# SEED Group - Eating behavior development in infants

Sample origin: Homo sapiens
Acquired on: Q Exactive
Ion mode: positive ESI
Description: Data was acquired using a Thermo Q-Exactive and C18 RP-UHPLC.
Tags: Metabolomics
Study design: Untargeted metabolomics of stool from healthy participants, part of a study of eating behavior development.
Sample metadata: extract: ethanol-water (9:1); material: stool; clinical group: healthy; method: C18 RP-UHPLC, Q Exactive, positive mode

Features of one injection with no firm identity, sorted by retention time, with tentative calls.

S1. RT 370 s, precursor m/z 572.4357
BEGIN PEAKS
m/z: 57.070 | I: 14 = C4H9+
m/z: 71.086 | I: 16 = C5H11+
m/z: 73.065 | I: 3
m/z: 85.101 | I: 17 = C6H13+
m/z: 87.044 | I: 6 = C4H7O2+
m/z: 89.060 | I: 100 = C4H9O2+
m/z: 117.091 | I: 4
m/z: 133.086 | I: 56 = C6H13O3+
m/z: 177.112 | I: 16 = C8H17O4+
m/z: 221.138 | I: 3
m/z: 415.254 | I: 4 = C18H39O10+
END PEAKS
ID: [M+NH4]+ of C28H58O10; a weak lead is CCCCCCCCCCOCCOCCOCCOCCOCCOCCOCCOCCOCCO or something close to it.
Possible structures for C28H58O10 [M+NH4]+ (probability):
CCCCCCCCCCOCCOCCOCCOCCOCCOCCOCCOCCOCCO 0.54
CC(C)CCCCCCCOCCOCCOCCOCCOCCOCCOCCOCCOCCO 0.04
none of these 0.42

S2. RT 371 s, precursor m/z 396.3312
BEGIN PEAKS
m/z: 57.070 | I: 12 = C4H9+
m/z: 71.086 | I: 14 = C5H11+
m/z: 85.101 | I: 15 = C6H13+
m/z: 89.060 | I: 100 = C4H9O2+
m/z: 133.086 | I: 64 = C6H13O3+
m/z: 151.096 | I: 5 = C6H15O4+
m/z: 177.112 | I: 10 = C8H17O4+
m/z: 195.123 | I: 4 = C8H19O5+
m/z: 239.149 | I: 47 = C10H23O6+
m/z: 379.305 | I: 7 = C20H43O6+ loss of NH3
END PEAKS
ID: [M+NH4]+ of C20H42O6; a weak lead is 2-[2-[2-[2-(2-decoxyethoxy)ethoxy]ethoxy]ethoxy]ethanol, CCCCCCCCCCOCCOCCOCCOCCOCCO or something close to it.
Possible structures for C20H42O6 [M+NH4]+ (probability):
2-[2-[2-[2-(2-decoxyethoxy)ethoxy]ethoxy]ethoxy]ethanol, CCCCCCCCCCOCCOCCOCCOCCOCCO 0.52
CCCCC(C)CCCCOCCOCCOCCOCCOCCO 0.06
CCCCCCC(C)CCOCCOCCOCCOCCOCCO 0.05
CC(C)CCCCCCCOCCOCCOCCOCCOCCO 0.04
CCCCCC(C)CCCOCCOCCOCCOCCOCCO 0.04
none of these 0.29

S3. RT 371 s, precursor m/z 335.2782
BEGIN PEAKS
m/z: 57.070 | I: 19 = C4H9+
m/z: 71.086 | I: 20 = C5H11+
m/z: 85.101 | I: 18 = C6H13+
m/z: 89.060 | I: 100
m/z: 107.070 | I: 7 = C4H11O3+
m/z: 133.086 | I: 43
m/z: 151.096 | I: 7 = C6H15O4+
m/z: 177.112 | I: 6
m/z: 195.123 | I: 39 = C8H19O5+
END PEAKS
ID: [M+H]+ of C18H38O5; a weak lead is 2-[2-[2-(2-decoxyethoxy)ethoxy]ethoxy]ethanol, CCCCCCCCCCOCCOCCOCCOCCO or something close to it.
Possible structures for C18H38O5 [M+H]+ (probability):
2-[2-[2-(2-decoxyethoxy)ethoxy]ethoxy]ethanol, CCCCCCCCCCOCCOCCOCCOCCO 0.70
none of these 0.30

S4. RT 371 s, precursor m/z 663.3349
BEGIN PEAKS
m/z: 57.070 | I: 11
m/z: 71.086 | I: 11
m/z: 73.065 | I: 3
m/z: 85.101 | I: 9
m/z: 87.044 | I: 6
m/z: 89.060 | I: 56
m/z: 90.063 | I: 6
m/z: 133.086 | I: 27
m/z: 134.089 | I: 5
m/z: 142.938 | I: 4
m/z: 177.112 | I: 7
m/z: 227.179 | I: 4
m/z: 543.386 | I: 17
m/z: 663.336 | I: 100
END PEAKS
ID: Small ions: 89.060 C4H9O2+, 87.044 C4H7O2+, 85.101 C6H13+, 73.065 C4H9O+, 71.086 C5H11+, 57.070 C4H9+. Formula: undetermined. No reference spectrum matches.

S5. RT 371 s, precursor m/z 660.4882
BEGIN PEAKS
m/z: 57.070 | I: 14 = C4H9+
m/z: 71.086 | I: 17 = C5H11+
m/z: 73.065 | I: 5 = C4H9O+
m/z: 85.101 | I: 19 = C6H13+
m/z: 87.044 | I: 10 = C4H7O2+
m/z: 89.060 | I: 100 = C4H9O2+
m/z: 117.091 | I: 5 = C6H13O2+
m/z: 131.070 | I: 3
m/z: 133.086 | I: 53 = C6H13O3+
m/z: 177.112 | I: 14 = C8H17O4+
END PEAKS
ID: [M+NH4]+ of C32H66O12; a weak lead is CCCCCCCCCCOCCOCCOCCOCCOCCOCCOCCOCCOCCOCCOCCO or something close to it.
Possible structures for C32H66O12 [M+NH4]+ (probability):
CCCCCCCCCCOCCOCCOCCOCCOCCOCCOCCOCCOCCOCCOCCO 0.61
none of these 0.39

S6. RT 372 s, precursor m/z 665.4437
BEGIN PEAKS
m/z: 57.070 | I: 3 = C4H9+
m/z: 71.086 | I: 3 = C5H11+
m/z: 73.029 | I: 2 = C3H5O2+
m/z: 85.101 | I: 2 = C6H13+
m/z: 87.044 | I: 3 = C4H7O2+
m/z: 89.060 | I: 18 = C4H9O2+
m/z: 90.063 | I: 1
m/z: 93.070 | I: 1 = C7H9+
m/z: 95.085 | I: 2 = C7H11+
m/z: 133.086 | I: 8 = C6H13O3+
m/z: 177.112 | I: 3 = C8H17O4+
m/z: 227.179 | I: 4 = C17H23+
m/z: 228.183 | I: 2
m/z: 665.444 | I: 100 = precursor
END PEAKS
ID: [M+Na]+ of C32H66O12; a weak lead is CCCCCCCCCCOCCOCCOCCOCCOCCOCCOCCOCCOCCOCCOCCO or something close to it. This ion alone may not settle the call.

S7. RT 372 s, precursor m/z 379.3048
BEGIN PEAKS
m/z: 57.070 | I: 13 = C4H9+
m/z: 71.086 | I: 15 = C5H11+
m/z: 85.101 | I: 14 = C6H13+
m/z: 89.060 | I: 100 = C4H9O2+
m/z: 133.086 | I: 51 = C6H13O3+
m/z: 151.096 | I: 4 = C6H15O4+
m/z: 177.112 | I: 7 = C8H17O4+
m/z: 195.123 | I: 3
m/z: 239.149 | I: 19 = C10H23O6+
END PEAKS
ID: [M+H]+ of C20H42O6; a weak lead is 2-[2-[2-[2-(2-decoxyethoxy)ethoxy]ethoxy]ethoxy]ethanol, CCCCCCCCCCOCCOCCOCCOCCOCCO or something close to it.
Possible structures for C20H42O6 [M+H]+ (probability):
2-[2-[2-[2-(2-decoxyethoxy)ethoxy]ethoxy]ethoxy]ethanol, CCCCCCCCCCOCCOCCOCCOCCOCCO 0.63
CCCCCCC(C)CCOCCOCCOCCOCCOCCO 0.03
none of these 0.34

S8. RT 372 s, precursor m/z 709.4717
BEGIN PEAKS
m/z: 57.070 | I: 10 = C4H9+
m/z: 71.086 | I: 9 = C5H11+
m/z: 73.029 | I: 3 = C3H5O2+
m/z: 73.065 | I: 4 = C4H9O+
m/z: 85.101 | I: 6 = C6H13+
m/z: 87.044 | I: 10 = C4H7O2+
m/z: 89.060 | I: 47 = C4H9O2+
m/z: 90.063 | I: 4
m/z: 95.086 | I: 3 = C7H11+
m/z: 133.086 | I: 23 = C6H13O3+
m/z: 134.089 | I: 4
m/z: 177.112 | I: 6 = C8H17O4+
m/z: 365.179 | I: 3
m/z: 709.470 | I: 100 = precursor
END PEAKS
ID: Likely formula C34H70O13 ([M+Na]+, ion C34H70NaO13+). Likely class: Organooxygen compounds. This ion alone may not settle the call.

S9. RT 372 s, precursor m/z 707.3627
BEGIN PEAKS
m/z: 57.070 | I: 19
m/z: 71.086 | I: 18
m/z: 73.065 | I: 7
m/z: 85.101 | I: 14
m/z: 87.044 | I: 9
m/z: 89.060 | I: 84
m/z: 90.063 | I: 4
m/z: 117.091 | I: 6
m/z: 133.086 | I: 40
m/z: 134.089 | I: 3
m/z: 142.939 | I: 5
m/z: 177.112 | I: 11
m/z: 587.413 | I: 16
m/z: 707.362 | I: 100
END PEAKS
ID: Small ions: 89.060 C4H9O2+, 87.044 C4H7O2+, 85.101 C6H13+, 73.065 C4H9O+, 71.086 C5H11+, 57.070 C4H9+. Ranked ion formulas (unconfirmed): C37H55O13+ (81% of fragment height). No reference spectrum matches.

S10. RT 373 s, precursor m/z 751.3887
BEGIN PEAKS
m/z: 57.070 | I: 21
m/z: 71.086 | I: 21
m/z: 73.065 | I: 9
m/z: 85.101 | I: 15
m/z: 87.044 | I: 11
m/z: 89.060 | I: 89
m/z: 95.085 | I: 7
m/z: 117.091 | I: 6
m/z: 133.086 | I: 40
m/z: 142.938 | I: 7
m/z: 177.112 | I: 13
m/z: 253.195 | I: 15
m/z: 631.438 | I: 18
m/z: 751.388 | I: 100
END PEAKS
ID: Ranked ion formulas (unconfirmed): C39H59O14+ (84% of fragment height). The first would be C39H58O14 as [M+H]+. Under C39H59O14+: fragment formulas: 253.195 C19H25+, 177.112 C8H17O4+, 133.086 C6H13O3+, 117.091 C6H13O2+, 95.085 C7H11+, 89.060 C4H9O2+, 87.044 C4H7O2+, 85.101 C6H13+, 73.065 C4H9O+, 71.086 C5H11+, 57.070 C4H9+. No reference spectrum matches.

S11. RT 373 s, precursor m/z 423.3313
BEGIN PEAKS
m/z: 57.070 | I: 21 = C4H9+
m/z: 71.086 | I: 24 = C5H11+
m/z: 73.065 | I: 5 = C4H9O+
m/z: 85.101 | I: 23 = C6H13+
m/z: 89.060 | I: 100 = C4H9O2+
m/z: 133.086 | I: 36 = C6H13O3+
m/z: 165.091 | I: 3
m/z: 177.112 | I: 8 = C8H17O4+
m/z: 283.175 | I: 3
END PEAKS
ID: [M+H]+ of C22H46O7; a weak lead is CCCCCCCCCCOCCOCCOCCOCCOCCOCCO or something close to it.
Possible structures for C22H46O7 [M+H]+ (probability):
CCCCCCCCCCOCCOCCOCCOCCOCCOCCO 0.60
none of these 0.40

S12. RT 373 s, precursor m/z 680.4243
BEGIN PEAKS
m/z: 57.070 | I: 23 = C4H9+
m/z: 71.086 | I: 22 = C5H11+
m/z: 73.065 | I: 8 = C4H9O+
m/z: 85.101 | I: 17 = C6H13+
m/z: 87.044 | I: 9 = C4H7O2+
m/z: 89.060 | I: 100 = C4H9O2+
m/z: 117.091 | I: 7 = C6H13O2+
m/z: 133.086 | I: 48 = C6H13O3+
m/z: 177.112 | I: 15 = C8H17O4+
m/z: 221.139 | I: 3
m/z: 257.247 | I: 6 = C16H33O2+
m/z: 301.273 | I: 3
m/z: 583.442 | I: 7 = C30H63O10+ loss of H3NO3S
m/z: 600.468 | I: 4
END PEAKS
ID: [M+NH4]+ of C30H62O13S; a weak lead is CCCCCCCCCCCCOCCOCCOCCOCCOCCOCCOCCOCCOCCOS(=O)(=O)O or something close to it.
Possible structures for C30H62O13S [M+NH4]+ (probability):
CCCCCCCCCCCCOCCOCCOCCOCCOCCOCCOCCOCCOCCOS(=O)(=O)O 0.56
none of these 0.44

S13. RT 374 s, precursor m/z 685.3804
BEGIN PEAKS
m/z: 87.044 | I: 5 = C4H7O2+
m/z: 89.060 | I: 13 = C4H9O2+
m/z: 133.086 | I: 7 = C6H13O3+
m/z: 171.138 | I: 18 = C10H19O2+
m/z: 215.128 | I: 8 = C11H19O4+
m/z: 297.241 | I: 4
m/z: 605.423 | I: 100 = C30H62NaO10+ loss of SO3
m/z: 606.427 | I: 14
END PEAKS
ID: Likely formula C30H62O13S ([M+Na]+, ion C30H62NaO13S+).
Possible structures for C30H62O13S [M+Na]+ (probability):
CCCCCCCCCCCCOCCOCCOCCOCCOCCOCCOCCOCCOCCOS(=O)(=O)O 0.48
none of these 0.52

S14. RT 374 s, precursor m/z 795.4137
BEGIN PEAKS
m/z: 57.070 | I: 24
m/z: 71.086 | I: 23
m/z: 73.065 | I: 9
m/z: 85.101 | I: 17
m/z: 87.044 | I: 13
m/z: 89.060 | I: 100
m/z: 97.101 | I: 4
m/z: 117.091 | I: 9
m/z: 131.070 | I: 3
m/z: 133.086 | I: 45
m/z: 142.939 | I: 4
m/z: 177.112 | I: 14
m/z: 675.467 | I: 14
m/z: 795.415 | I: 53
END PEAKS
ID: Small ions: 89.060 C4H9O2+, 87.044 C4H7O2+, 85.101 C6H13+, 73.065 C4H9O+, 71.086 C5H11+, 57.070 C4H9+. Formula: undetermined. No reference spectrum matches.

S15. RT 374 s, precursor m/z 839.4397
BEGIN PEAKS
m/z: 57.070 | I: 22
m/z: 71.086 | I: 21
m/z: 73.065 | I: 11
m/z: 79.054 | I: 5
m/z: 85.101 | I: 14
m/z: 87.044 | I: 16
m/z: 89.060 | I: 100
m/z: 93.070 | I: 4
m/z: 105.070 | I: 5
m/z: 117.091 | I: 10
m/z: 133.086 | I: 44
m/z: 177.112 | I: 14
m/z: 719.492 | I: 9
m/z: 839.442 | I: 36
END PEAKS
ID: Small ions: 133.086 C6H13O3+, 105.070 C8H9+, 89.060 C4H9O2+, 87.044 C4H7O2+, 85.101 C6H13+, 79.054 C6H7+, 73.065 C4H9O+, 71.086 C5H11+, 57.070 C4H9+. Formula: undetermined. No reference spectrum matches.

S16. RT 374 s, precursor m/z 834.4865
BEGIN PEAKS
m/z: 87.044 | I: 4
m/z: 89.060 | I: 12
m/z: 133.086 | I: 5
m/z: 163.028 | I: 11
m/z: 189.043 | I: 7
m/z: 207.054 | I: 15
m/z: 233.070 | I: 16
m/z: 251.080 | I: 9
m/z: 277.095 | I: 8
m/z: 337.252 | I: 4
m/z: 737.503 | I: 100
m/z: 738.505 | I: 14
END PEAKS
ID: Small ions: 133.086 C6H13O3+, 89.060 C4H9O2+. Formula: undetermined. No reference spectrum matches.

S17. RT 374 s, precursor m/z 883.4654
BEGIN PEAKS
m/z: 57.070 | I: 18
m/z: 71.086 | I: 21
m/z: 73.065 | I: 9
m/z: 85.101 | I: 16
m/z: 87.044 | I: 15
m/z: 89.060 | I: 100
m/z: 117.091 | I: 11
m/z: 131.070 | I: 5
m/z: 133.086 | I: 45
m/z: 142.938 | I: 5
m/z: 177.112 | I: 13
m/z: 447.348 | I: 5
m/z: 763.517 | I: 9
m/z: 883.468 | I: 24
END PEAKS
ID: Small ions: 133.086 C6H13O3+, 117.091 C6H13O2+, 89.060 C4H9O2+, 87.044 C4H7O2+, 85.101 C6H13+, 73.065 C4H9O+, 71.086 C5H11+, 57.070 C4H9+. Formula: undetermined. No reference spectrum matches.

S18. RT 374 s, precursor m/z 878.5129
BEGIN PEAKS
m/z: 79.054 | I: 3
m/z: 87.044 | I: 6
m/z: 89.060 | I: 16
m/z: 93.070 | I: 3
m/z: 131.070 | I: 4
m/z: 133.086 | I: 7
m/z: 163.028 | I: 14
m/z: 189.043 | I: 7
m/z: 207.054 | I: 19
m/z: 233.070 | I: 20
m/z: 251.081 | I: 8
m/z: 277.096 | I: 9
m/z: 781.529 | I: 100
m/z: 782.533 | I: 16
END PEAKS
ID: Small ions: 133.086 C6H13O3+, 89.060 C4H9O2+, 87.044 C4H7O2+. Formula: undetermined. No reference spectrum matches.

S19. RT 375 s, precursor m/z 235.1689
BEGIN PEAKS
m/z: 57.070 | I: 17 = C4H9+ (piece *C(C)(C)C)
m/z: 123.044 | I: 1 = C7H7O2+
m/z: 179.107 | I: 26 = C11H15O2+ (piece *c1cc(C=O)cc(C(C)(C)C)c1O)
m/z: 180.110 | I: 1
m/z: 235.169 | I: 100 = precursor
END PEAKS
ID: Likely 3,5-Ditert-butyl-4-hydroxybenzaldehyde, CC(C)(C)c1cc(C=O)cc(C(C)(C)C)c1O (C15H22O2, [M+H]+).
Possible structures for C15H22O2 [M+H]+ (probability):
3,5-Ditert-butyl-4-hydroxybenzaldehyde, CC(C)(C)c1cc(C=O)cc(C(C)(C)C)c1O 0.88
3,5-Di-tert-butylsalicylaldehyde, CC(C)(C)c1cc(C=O)c(O)c(C(C)(C)C)c1 0.06
none of these 0.06

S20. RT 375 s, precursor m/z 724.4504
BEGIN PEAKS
m/z: 57.070 | I: 23 = C4H9+
m/z: 71.086 | I: 23 = C5H11+
m/z: 73.065 | I: 9 = C4H9O+
m/z: 85.101 | I: 16 = C6H13+
m/z: 87.044 | I: 10 = C4H7O2+
m/z: 89.060 | I: 100 = C4H9O2+
m/z: 97.101 | I: 4
m/z: 117.091 | I: 8 = C6H13O2+
m/z: 133.086 | I: 49 = C6H13O3+
m/z: 177.112 | I: 15 = C8H17O4+
m/z: 257.247 | I: 5 = C16H33O2+
m/z: 447.346 | I: 4
m/z: 627.469 | I: 4 = C32H67O11+ loss of H3NO3S
m/z: 644.495 | I: 4
END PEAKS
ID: [M+NH4]+ of C32H66O14S; a weak lead is CCCCCCCCCCCCOCCOCCOCCOCCOCCOCCOCCOCCOCCOCCOS(=O)(=O)O or something close to it.
Possible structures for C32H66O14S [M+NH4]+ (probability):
CCCCCCCCCCCCOCCOCCOCCOCCOCCOCCOCCOCCOCCOCCOS(=O)(=O)O 0.61
none of these 0.39

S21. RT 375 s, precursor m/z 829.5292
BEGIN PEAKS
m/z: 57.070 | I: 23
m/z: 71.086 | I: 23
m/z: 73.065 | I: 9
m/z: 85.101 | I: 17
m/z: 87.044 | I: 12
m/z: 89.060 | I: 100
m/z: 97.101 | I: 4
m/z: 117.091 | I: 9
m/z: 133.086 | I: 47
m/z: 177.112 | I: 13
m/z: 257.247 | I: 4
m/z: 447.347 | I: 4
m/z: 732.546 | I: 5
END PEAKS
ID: Small ions: 89.060 C4H9O2+, 87.044 C4H7O2+, 85.101 C6H13+, 73.065 C4H9O+, 71.086 C5H11+, 57.070 C4H9+. Formula: undetermined. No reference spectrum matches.

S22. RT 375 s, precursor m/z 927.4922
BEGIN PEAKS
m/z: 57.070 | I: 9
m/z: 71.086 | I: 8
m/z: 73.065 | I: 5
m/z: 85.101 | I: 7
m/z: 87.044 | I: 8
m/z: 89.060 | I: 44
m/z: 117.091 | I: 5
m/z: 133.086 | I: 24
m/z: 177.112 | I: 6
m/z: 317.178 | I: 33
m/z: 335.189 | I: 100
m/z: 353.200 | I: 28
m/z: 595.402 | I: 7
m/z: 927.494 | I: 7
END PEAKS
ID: Small ions: 89.060 C4H9O2+, 87.044 C4H7O2+, 85.101 C6H13+, 71.086 C5H11+, 57.070 C4H9+. Formula: undetermined. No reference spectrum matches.

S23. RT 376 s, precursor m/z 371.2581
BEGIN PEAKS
m/z: 60.081 | I: 9
m/z: 81.070 | I: 7 = C6H9+
m/z: 85.028 | I: 79 = C4H5O2+
m/z: 89.060 | I: 8
m/z: 95.086 | I: 8 = C7H11+
m/z: 97.065 | I: 7 = C6H9O+
m/z: 121.101 | I: 8 = C9H13+
m/z: 135.117 | I: 8 = C10H15+
m/z: 161.096 | I: 9 = C11H13O+
m/z: 175.112 | I: 8 = C12H15O+
m/z: 217.159 | I: 9 = C15H21O+
m/z: 235.169 | I: 36 = C15H23O2+
m/z: 353.248 | I: 9 = C24H33O2+ loss of H2O
m/z: 371.259 | I: 100 = precursor
END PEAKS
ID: Tentatively 3-oxochola-4,6-dien-24-oate, CC(CCC(=O)O)C1CCC2C3C=CC4=CC(=O)CCC4(C)C3CCC12C (C24H34O3, [M+H]+).
Possible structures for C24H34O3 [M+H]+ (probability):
3-oxochola-4,6-dien-24-oate, CC(CCC(=O)O)C1CCC2C3C=CC4=CC(=O)CCC4(C)C3CCC12C 0.57
CC(CCC(=O)O)C1CCC2C3C=CC4=CCCC(=O)C4(C)C3CCC12C 0.06
CC(CC(=O)O)C1CCC2C3C=CC4=CC(=O)CC(C)C4(C)C3CCC12C 0.04
none of these 0.33

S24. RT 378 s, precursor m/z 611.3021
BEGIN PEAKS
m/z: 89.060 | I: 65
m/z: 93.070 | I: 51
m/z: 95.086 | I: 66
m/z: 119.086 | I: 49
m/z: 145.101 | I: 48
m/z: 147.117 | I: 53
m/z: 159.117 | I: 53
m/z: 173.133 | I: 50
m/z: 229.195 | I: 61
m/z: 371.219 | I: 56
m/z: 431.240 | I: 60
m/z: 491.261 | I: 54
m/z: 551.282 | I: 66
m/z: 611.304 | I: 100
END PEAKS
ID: Mass differences fit C2H4O2 to 551.282, C6H12O6 to 431.240. Small ions: 173.133 C13H17+, 159.117 C12H15+, 147.117 C11H15+, 145.101 C11H13+, 119.086 C9H11+, 95.086 C7H11+, 93.070 C7H9+, 89.060 C4H9O2+. Ranked ion formulas (unconfirmed): C29H48NaO12+ (100% of fragment height). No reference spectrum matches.

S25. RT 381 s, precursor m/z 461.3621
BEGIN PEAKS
m/z: 69.070 | I: 15 = C5H9+
m/z: 81.070 | I: 22 = C6H9+
m/z: 83.086 | I: 8 = C6H11+
m/z: 95.086 | I: 21 = C7H11+
m/z: 109.101 | I: 14 = C8H13+
m/z: 123.117 | I: 9 = C9H15+
m/z: 137.133 | I: 7 = C10H17+
m/z: 149.096 | I: 6 = C10H13O+
m/z: 165.091 | I: 100 = C10H13O2+
m/z: 191.107 | I: 7 = C12H15O2+
m/z: 205.122 | I: 19 = C13H17O2+
m/z: 415.183 | I: 19
m/z: 425.342 | I: 8 = C29H45O2+ loss of 2 H2O
m/z: 433.193 | I: 21
END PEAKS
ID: [M+H]+ of C29H48O4; a weak lead is 13'-carboxy-alpha-tocopherol, Cc1c(C)c2c(c(C)c1O)CCC(C)(CCCC(C)CCCC(C)CCCC(C)C(=O)O)O2 or something close to it.
Possible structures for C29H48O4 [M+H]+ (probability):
13'-carboxy-alpha-tocopherol, Cc1c(C)c2c(c(C)c1O)CCC(C)(CCCC(C)CCCC(C)CCCC(C)C(=O)O)O2 0.32
none of these 0.68

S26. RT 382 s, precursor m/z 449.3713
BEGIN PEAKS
m/z: 67.055 | I: 4 = C5H7+
m/z: 69.070 | I: 4 = C5H9+
m/z: 81.070 | I: 9 = C6H9+
m/z: 83.086 | I: 3 = C6H11+
m/z: 89.060 | I: 3
m/z: 93.070 | I: 4 = C7H9+
m/z: 95.086 | I: 10 = C7H11+
m/z: 107.085 | I: 4 = C8H11+
m/z: 109.101 | I: 6 = C8H13+
m/z: 121.101 | I: 5 = C9H13+
m/z: 123.117 | I: 3 = C9H15+
m/z: 135.117 | I: 6 = C10H15+
m/z: 191.179 | I: 3 = C14H23+
m/z: 449.371 | I: 100 = precursor
END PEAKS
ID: Likely formula C25H50N2O3 ([M+Na]+, ion C25H50N2NaO3+). This ion alone may not settle the call.

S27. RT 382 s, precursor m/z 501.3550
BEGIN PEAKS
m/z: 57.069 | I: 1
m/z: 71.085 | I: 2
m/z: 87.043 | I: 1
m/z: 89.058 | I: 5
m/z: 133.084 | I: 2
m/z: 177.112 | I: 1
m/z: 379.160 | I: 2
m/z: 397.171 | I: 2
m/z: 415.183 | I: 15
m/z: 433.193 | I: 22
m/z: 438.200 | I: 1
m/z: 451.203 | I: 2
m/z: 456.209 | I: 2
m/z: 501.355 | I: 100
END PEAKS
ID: The ion is C29H50NaO5+. This ion alone may not settle the call.

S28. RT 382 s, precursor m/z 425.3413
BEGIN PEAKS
m/z: 59.050 | I: 7 = C3H7O+
m/z: 69.070 | I: 13 = C5H9+
m/z: 81.070 | I: 18 = C6H9+
m/z: 83.086 | I: 5 = C6H11+
m/z: 95.085 | I: 16 = C7H11+
m/z: 109.101 | I: 12 = C8H13+
m/z: 123.117 | I: 8 = C9H15+
m/z: 137.132 | I: 7 = C10H17+
m/z: 165.091 | I: 100 = C10H13O2+
m/z: 191.107 | I: 6 = C12H15O2+
m/z: 203.107 | I: 4 = C13H15O2+
m/z: 205.122 | I: 10 = C13H17O2+
m/z: 385.178 | I: 6
m/z: 425.340 | I: 5 = precursor
END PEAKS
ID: Tentatively alpha-Tocotrienol, CC(C)=CCCC(C)=CCCC(C)=CCCC1(C)CCc2c(C)c(O)c(C)c(C)c2O1 (C29H44O2, [M+H]+).
Possible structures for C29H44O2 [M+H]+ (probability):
alpha-Tocotrienol, CC(C)=CCCC(C)=CCCC(C)=CCCC1(C)CCc2c(C)c(O)c(C)c(C)c2O1 0.67
C=CC(=C(C)CCC=C(C)CCCC(C)C)C1(C)CCc2c(C)c(O)c(C)c(C)c2O1 0.03
none of these 0.30

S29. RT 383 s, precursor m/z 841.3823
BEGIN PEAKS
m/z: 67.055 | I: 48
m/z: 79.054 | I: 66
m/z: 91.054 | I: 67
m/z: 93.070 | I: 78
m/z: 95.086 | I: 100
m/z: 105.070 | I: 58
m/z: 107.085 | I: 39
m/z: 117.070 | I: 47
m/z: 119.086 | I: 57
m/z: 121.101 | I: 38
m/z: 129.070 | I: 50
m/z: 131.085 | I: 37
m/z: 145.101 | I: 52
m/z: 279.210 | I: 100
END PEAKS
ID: Small ions: 145.101 C11H13+, 131.085 C10H11+, 129.070 C10H9+, 121.101 C9H13+, 119.086 C9H11+, 117.070 C9H9+, 107.085 C8H11+, 105.070 C8H9+, 95.086 C7H11+, 93.070 C7H9+, 91.054 C7H7+, 79.054 C6H7+, 67.055 C5H7+. Formula: undetermined. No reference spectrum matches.
